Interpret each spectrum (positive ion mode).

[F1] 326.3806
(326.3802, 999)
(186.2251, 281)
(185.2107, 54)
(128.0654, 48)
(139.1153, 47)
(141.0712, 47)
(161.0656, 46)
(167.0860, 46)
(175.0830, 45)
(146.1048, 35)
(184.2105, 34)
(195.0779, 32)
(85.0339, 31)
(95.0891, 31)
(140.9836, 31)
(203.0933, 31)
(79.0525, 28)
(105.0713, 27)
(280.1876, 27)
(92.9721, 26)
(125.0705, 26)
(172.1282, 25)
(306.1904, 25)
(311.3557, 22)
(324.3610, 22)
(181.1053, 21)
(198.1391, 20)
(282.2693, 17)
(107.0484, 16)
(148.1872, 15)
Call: Composition C22H48N+; not identified further. A better scan would help confirm this. Elutes at 3.4 min.

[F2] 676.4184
(184.0750, 999) C12H10NO+
(86.0983, 322)
(125.0020, 270)
(185.0789, 43)
(87.1023, 31)
Call: A weak lead: PC 26:3;O2, C34H62NO10P, [M+H]+. (p = 0.66). Elutes at 3.2 min.

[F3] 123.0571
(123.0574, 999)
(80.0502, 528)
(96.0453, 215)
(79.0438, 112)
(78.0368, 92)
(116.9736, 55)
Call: Losses from the precursor: HCN to 96.0453, HNCO to 80.0502, CH3NO to 78.0368. Fragments with one fitting formula: 96.0453 C5H6NO+, 80.0502 C5H6N+. Elutes at 3.3 min.

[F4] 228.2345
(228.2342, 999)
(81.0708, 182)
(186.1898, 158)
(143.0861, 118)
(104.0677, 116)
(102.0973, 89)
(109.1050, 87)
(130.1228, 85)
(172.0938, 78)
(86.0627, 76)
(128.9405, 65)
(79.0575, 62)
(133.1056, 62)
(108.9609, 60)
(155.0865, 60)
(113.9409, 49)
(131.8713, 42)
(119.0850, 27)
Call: No annotation. Elutes at 3.3 min.

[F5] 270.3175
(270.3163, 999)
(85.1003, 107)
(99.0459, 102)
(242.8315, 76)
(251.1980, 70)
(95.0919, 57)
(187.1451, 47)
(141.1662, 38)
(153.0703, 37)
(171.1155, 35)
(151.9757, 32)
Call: Best ion formula, uncertain: C18H40N+. A better scan would help confirm this. Elutes at 3.4 min.

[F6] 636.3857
(184.0752, 999) C12H10NO+
(86.0983, 337)
(125.0011, 310)
(104.1078, 59) C5H14NO+
(185.0784, 56)
(81.0341, 38)
(98.9848, 38)
Call: Best ion formula, uncertain: C31H59NO10P+. Elutes at 3.2 min.

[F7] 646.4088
(184.0748, 999) C12H10NO+
(86.0980, 296)
(125.0015, 281)
(185.0791, 43)
(646.4128, 36) C33H61NO9P+ precursor
Call: Best ion formula, uncertain: C33H61NO9P+. Elutes at 3.3 min.

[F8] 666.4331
(184.0752, 999) C12H10NO+
(125.0017, 297)
(86.0983, 284)
(185.0795, 54)
(98.9862, 32)
Call: A weak lead: PC 25:1;O2, C33H64NO10P, [M+H]+. (p = 0.70). Elutes at 3.2 min.

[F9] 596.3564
(184.0751, 999) C12H10NO+
(86.0979, 405)
(125.0015, 329)
(185.0779, 96)
(87.0457, 83)
(455.3380, 67) C26H47O6+
(98.9874, 62)
(104.1082, 51)
(155.0127, 39)
(341.3066, 32)
(143.0113, 31)
(86.0611, 31)
Call: Composition C28H55NO10P+; not identified further. A better scan would help confirm this. (p = 0.94). Elutes at 3.3 min.

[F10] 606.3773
(184.0755, 999) C12H10NO+
(86.0983, 371)
(125.0017, 335)
(606.3823, 53) C30H57NO9P+ precursor
(185.0785, 44)
(98.9856, 37)
(104.1088, 35)
Call: A weak lead: PC 22:2;O, C30H56NO9P, [M+H]+. (p = 0.55). Elutes at 3.2 min.

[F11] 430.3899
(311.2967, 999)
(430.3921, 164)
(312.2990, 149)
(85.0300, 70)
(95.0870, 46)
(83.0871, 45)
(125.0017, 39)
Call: Candidate ion formulas, none certain: C25H52NO4+, score 0.61. Elutes at 3.3 min.

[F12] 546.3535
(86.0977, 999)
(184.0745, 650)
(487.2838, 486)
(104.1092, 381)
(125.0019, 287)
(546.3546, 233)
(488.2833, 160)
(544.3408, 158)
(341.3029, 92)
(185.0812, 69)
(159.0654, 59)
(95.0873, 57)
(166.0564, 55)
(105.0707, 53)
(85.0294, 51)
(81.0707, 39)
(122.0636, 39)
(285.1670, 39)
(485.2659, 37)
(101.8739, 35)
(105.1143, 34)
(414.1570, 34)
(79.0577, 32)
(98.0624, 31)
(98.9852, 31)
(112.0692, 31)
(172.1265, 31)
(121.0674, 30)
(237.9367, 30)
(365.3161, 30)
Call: Composition C26H54NNaO7P+; not identified further. A better scan would help confirm this. Elutes at 3.3 min.

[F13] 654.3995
(184.0756, 999) C12H10NO+
(86.0980, 332)
(125.0014, 317)
(81.0356, 283)
(463.3441, 168) C28H47O5+
(464.3453, 61)
(341.3064, 38)
(185.0777, 35)
(98.9871, 32)
(87.1030, 30)
Call: Best ion formula, uncertain: C31H61NO11P+. Another ion of the same compound would help confirm this. (p = 0.79). Elutes at 3.4 min.

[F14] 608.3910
(184.0750, 999) C12H10NO+
(86.0983, 373)
(125.0014, 346)
(185.0778, 69)
(98.9857, 47)
(608.3937, 40) C30H59NO9P+ precursor
Call: Composition C30H59NO9P+; not identified further. A better scan would help confirm this. (p = 0.93). Elutes at 3.3 min.

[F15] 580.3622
(184.0749, 999) C12H10NO+
(125.0009, 316)
(86.0984, 286)
(441.3214, 171) C25H45O6+
(580.3597, 72) C28H55NO9P+ precursor
(185.0774, 72)
(101.0245, 66)
(98.9854, 65)
(341.3072, 59) C21H41O3+
(175.0609, 46) C7H11O5+
(442.3206, 38)
(104.1082, 34)
Call: Ion C28H55NO9P+, likely [M+H]+ of C28H54NO9P; structure open. (p = 0.77). Elutes at 3.3 min.

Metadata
Species: Mus musculus
Mass spectrometer: maXis
Health: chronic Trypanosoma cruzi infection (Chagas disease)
Material: heart tissue
Title: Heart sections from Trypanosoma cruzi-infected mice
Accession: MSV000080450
